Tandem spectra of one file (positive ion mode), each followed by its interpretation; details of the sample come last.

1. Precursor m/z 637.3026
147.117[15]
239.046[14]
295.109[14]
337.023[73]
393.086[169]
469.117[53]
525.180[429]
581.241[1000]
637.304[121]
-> Neutral losses: C4H8 to 581.241. Candidate ion formulas, none certain: C27H50NaO15+ 0.37. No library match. Retention 22.1 min.

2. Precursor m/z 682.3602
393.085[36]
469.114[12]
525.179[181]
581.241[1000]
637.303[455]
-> Neutral losses: C2H7N to 637.303. Candidate ion formulas, none certain: C31H56NO15+ 0.51. Under C31H56NO15+: main product ions: 637.303 C29H49O15+, 581.241 C25H41O15+, 525.179 C21H33O15+. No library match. Retention 22.1 min.

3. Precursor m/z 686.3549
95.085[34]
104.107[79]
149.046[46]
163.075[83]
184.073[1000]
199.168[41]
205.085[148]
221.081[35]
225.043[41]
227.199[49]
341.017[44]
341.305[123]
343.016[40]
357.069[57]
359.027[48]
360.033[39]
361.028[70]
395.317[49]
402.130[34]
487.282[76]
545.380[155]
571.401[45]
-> By mass alone: 104.107 C5H14NO+. Candidate ion formulas, none certain: C34H58NO9P2+ 0.10. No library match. Retention 22.9 min.

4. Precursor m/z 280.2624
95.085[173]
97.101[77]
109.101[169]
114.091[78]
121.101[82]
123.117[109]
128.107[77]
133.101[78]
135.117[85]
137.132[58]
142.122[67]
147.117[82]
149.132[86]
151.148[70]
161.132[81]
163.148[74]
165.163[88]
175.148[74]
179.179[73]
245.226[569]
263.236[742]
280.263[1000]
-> Tentatively the lipid FA 18:2 amide (C18H33NO, [M+H]+). Retention 22.6 min.
Peak formulas, by exact mass: 95.085 C7H11+; 97.101 C7H13+; 109.101 C8H13+; 114.091 C6H12NO+; 121.101 C9H13+; 123.117 C9H15+; 128.107 C7H14NO+; 133.101 C10H13+; 135.117 C10H15+; 137.132 C10H17+; 142.122 C8H16NO+; 147.117 C11H15+; 149.132 C11H17+; 151.148 C11H19+; 163.148 C12H19+; 165.163 C12H21+; 179.179 C13H23+; 245.226 C18H29+ loss of H2O + NH3; 263.236 C18H31O+ loss of NH3; 280.263 C18H34NO+ precursor

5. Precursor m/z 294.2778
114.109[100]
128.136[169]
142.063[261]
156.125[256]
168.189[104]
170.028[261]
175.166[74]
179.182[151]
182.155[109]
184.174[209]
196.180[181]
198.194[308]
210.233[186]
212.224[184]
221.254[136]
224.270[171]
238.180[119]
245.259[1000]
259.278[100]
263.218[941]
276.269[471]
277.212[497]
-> Best ion formula, uncertain: C19H36NO+. Some main peaks are unassigned, so the spectrum may be mixed. Retention 22.0 min.

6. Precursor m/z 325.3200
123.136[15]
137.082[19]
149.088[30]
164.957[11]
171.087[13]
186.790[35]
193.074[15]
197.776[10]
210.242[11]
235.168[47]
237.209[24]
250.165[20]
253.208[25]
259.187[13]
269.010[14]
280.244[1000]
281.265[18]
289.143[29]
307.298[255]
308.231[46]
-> Best ion formula, uncertain: C20H41N2O+. A better scan would help confirm this. Some main peaks are unassigned, so the spectrum may be mixed. Retention 22.8 min.

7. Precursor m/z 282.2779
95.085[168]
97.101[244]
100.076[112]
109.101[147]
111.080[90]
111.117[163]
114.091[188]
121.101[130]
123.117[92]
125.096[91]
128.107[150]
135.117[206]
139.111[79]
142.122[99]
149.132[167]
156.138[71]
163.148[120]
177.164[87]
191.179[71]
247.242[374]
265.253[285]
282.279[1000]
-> Tentatively the lipid FA 18:1 amide (C18H35NO, [M+H]+). Retention 23.2 min.
Peak formulas, by exact mass: 95.085 C7H11+; 97.101 C7H13+; 100.076 C5H10NO+; 109.101 C8H13+; 111.080 C7H11O+; 111.117 C8H15+; 114.091 C6H12NO+; 121.101 C9H13+; 123.117 C9H15+; 125.096 C8H13O+; 128.107 C7H14NO+; 135.117 C10H15+; 139.111 C9H15O+; 142.122 C8H16NO+; 149.132 C11H17+; 156.138 C9H18NO+; 247.242 C18H31+ loss of H2O + NH3; 265.253 C18H33O+ loss of NH3; 282.279 C18H36NO+ precursor

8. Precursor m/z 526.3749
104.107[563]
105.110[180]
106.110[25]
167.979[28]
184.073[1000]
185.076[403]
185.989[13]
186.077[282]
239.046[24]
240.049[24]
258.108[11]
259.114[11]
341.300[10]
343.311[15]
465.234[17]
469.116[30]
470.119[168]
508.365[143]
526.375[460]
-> Composition C26H55NO7P+; not identified further. Class: Glycerophospholipids. What was isolated is the M+2 isotope of that ion. Retention 22.8 min.

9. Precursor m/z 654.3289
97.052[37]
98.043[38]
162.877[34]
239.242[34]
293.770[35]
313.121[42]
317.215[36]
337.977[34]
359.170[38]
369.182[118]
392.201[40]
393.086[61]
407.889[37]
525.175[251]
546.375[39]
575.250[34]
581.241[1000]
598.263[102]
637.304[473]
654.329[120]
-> Best ion formula, uncertain: C33H54NO8P2+. Retention 22.1 min.
Peak formulas, by exact mass: 313.121 C22H17O2+; 369.182 C19H30O5P+; 393.086 C15H23O8P2+; 581.241 C29H43O8P2+ loss of C4H11N; 637.304 C33H51O8P2+ loss of NH3; 654.329 C33H54NO8P2+ precursor
Possible structures for C33H50O8P2 [M+NH4]+ (probability): CC(C)(C)c1ccc(OP2(=O)OCC3(CO2)COP(=O)(Oc2ccc(C(C)(C)C)cc2C(C)(C)C)OC3)c(C(C)(C)C)c1, p=0.33; none of these, p=0.67

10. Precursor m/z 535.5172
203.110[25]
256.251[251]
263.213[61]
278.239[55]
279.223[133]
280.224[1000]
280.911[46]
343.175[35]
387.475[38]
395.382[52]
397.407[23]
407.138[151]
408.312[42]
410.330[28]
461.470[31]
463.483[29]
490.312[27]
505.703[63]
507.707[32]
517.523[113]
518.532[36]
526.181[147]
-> Composition C34H67N2O2+; not identified further. A better scan would help confirm this. Some main peaks are unassigned, so the spectrum may be mixed. Retention 23.1 min.

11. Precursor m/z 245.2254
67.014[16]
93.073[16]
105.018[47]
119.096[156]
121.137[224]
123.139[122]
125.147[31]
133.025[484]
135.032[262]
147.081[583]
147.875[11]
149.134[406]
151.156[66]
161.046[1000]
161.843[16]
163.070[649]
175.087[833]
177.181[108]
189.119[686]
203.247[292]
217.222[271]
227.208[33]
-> Composition C18H29+; not identified further. A better scan would help confirm this. Some main peaks are unassigned, so the spectrum may be mixed. Retention 22.8 min.

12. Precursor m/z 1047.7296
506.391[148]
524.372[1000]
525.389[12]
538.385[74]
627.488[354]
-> Composition C52H109N2O14P2+; not identified further. A better scan would help confirm this. Some main peaks are unassigned, so the spectrum may be mixed. Retention 23.0 min.

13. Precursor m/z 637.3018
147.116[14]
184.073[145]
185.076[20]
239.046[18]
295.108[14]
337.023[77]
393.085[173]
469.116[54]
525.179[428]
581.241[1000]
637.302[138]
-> Neutral losses: C4H8 to 581.241. Candidate ion formulas, none certain: C27H50NaO15+ 0.21. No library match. Retention 23.1 min.

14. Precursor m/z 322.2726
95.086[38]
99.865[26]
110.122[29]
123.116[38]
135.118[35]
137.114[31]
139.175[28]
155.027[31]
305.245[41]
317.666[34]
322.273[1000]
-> Composition C20H36NO2+; not identified further. Retention 21.9 min.

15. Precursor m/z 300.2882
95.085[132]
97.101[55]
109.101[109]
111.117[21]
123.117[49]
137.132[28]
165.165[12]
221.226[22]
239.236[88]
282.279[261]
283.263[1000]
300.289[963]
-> Likely Palmitoylethanolamide, CCCCCCCCCCCCCCCC(=O)NCCO or a close isomer (C18H37NO2, [M+H]+). Class: Organonitrogen compounds. Retention 22.3 min.
Peak formulas, by exact mass: 95.085 C7H11+; 97.101 C7H13+; 109.101 C8H13+; 123.117 C9H15+; 239.236 C16H31O+ loss of C2H7NO; 282.279 C18H36NO+ loss of H2O; 283.263 C18H35O2+ loss of NH3; 300.289 C18H38NO2+ precursor
Possible structures for C18H37NO2 [M+H]+ (probability): Palmitoylethanolamide, CCCCCCCCCCCCCCCC(=O)NCCO, p=0.75; 2-aminoethyl hexadecanoate, CCCCCCCCCCCCCCCC(=O)OCCN, p=0.04; none of these, p=0.21

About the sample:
Organism: Mus musculus
Mass spectrometer: LTQ Orbitrap Velos
Treatment: West Nile virus E218A mutant
Method: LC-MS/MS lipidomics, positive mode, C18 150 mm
Extract: MPLEx chloroform/methanol, lipid phase
Material: brain cortex
Time: 1 days
Strain: C57BL/6J
Title: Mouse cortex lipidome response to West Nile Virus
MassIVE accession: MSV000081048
